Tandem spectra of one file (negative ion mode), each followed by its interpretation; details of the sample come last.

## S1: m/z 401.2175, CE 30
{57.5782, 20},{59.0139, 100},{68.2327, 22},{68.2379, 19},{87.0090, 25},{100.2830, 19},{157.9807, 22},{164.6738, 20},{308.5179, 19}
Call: Best ion formula, uncertain: C20H33O8-. Much of the strong signal is not assigned to this ion. The spectrum may be mixed. Eluted at 564 s.

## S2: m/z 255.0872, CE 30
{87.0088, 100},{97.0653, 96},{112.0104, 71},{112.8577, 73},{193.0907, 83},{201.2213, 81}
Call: Best ion formula, uncertain: C12H15O6-. The spectrum may be mixed. Eluted at 564 s.

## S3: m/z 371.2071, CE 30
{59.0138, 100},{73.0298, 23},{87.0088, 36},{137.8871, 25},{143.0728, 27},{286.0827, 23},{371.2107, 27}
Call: The ion is C19H31O7-. A better scan would help confirm this. (p = 0.91) The spectrum may be mixed. Eluted at 564 s.
Peaks: 59.0138 C2H3O2- | 73.0298 C3H5O2- | 87.0088 C3H3O3- | 371.2107 precursor

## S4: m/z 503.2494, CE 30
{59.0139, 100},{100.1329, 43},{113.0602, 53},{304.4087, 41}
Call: Best ion formula, uncertain: C24H39O11-. Another ion of the same compound would help confirm this. (p = 0.83) The spectrum may be mixed. Eluted at 564 s.
Peaks: 59.0139 C2H3O2- | 113.0602 C6H9O2-

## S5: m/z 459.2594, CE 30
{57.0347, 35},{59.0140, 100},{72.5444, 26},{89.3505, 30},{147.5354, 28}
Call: Best ion formula, uncertain: C23H39O9-. A better scan would help confirm this. (p = 0.83) The spectrum may be mixed. Eluted at 564 s.
Peaks: 57.0347 C3H5O- | 59.0140 C2H3O2-

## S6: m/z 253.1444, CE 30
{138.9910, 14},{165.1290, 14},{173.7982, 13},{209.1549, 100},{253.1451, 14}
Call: Ion C14H21O4-, likely [M-H]- of C14H22O4; structure open. (p = 0.77) The spectrum may be mixed. Eluted at 565 s.
Peaks: 165.1290 C11H17O- (loss of C3H4O3) | 209.1549 C13H21O2- (loss of CO2) | 253.1451 precursor
Candidates for C14H22O4 [M-H]-, with the chance of each: C=C1C(=O)OC(CCCCCCCC)C1C(=O)O, p=0.26 | 4-methyl-2-octyl-5-oxo-2H-furan-3-carboxylic acid, CCCCCCCCC1OC(=O)C(C)=C1C(=O)O, p=0.05 | Violapyrone E, Cc1c(O)cc(CCCCC(C)C(C)O)oc1=O, p=0.04 | something else, p=0.65

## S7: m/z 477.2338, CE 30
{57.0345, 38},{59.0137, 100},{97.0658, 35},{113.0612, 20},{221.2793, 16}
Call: Best ion formula, uncertain: C22H37O11-. (p = 0.68) The spectrum may be mixed. Eluted at 566 s.
Peaks: 57.0345 C3H5O- | 59.0137 C2H3O2- | 97.0658 C6H9O- | 113.0612 C6H9O2-

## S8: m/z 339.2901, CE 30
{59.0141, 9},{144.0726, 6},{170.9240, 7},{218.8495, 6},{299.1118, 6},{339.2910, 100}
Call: Best ion formula, uncertain: C21H39O3-. The spectrum may be mixed. Eluted at 566 s.

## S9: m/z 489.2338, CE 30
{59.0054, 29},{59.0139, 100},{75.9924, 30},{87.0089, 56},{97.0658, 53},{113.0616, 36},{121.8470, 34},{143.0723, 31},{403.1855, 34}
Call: Best ion formula, uncertain: C23H37O11-. Another ion of the same compound would help confirm this. (p = 0.73) The spectrum may be mixed. Eluted at 566 s.
Peaks: 59.0139 C2H3O2- | 87.0089 C3H3O3- | 97.0658 C6H9O- | 113.0616 C6H9O2- | 143.0723 C7H11O3-

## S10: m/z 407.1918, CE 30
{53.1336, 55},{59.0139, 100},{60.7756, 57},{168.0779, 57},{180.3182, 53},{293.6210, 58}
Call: The ion is C18H31O10-. Another ion of the same compound would help confirm this. Much of the strong signal is not assigned to this ion. Eluted at 566 s.

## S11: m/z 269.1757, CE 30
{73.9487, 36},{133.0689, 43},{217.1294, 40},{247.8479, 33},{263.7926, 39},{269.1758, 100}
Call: Best ion formula, uncertain: C15H25O4-. A better scan would help confirm this. The spectrum may be mixed. Eluted at 566 s.

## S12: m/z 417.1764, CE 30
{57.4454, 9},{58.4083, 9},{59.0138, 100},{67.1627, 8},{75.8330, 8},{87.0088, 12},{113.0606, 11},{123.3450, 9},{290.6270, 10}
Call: The ion is C19H29O10-. (p = 0.98) The spectrum may be mixed. Eluted at 566 s.
Peaks: 59.0138 C2H3O2- | 87.0088 C3H3O3- | 113.0606 C6H9O2-

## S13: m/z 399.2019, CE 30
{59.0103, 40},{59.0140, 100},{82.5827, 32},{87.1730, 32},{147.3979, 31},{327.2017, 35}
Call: Best ion formula, uncertain: C20H31O8-. The spectrum may be mixed. Eluted at 566 s.

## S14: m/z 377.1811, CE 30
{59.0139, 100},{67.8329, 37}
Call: Best ion formula, uncertain: C17H29O9-. A better scan would help confirm this. (p = 0.85) The spectrum may be mixed. Eluted at 566 s.
Peaks: 59.0139 C2H3O2-

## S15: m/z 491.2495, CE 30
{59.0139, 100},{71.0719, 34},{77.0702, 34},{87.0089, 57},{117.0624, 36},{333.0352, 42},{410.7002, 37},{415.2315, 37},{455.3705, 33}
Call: Best ion formula, uncertain: C23H39O11-. A better scan would help confirm this. Eluted at 567 s.

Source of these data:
Organism: Caenorhabditis elegans
Mass spectrometer: Thermo Orbitrap ID-X Tribrid
Preparation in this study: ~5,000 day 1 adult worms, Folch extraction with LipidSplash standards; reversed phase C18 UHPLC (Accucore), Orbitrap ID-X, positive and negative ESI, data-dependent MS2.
Sample metadata: material: whole worms (day 1 adults); time: day 1 adult; method: negative mode lipidomics, C18; genotype: osm-8(dr170) mutant; medium: NGM plates with OP50, 51 mM NaCl
Study: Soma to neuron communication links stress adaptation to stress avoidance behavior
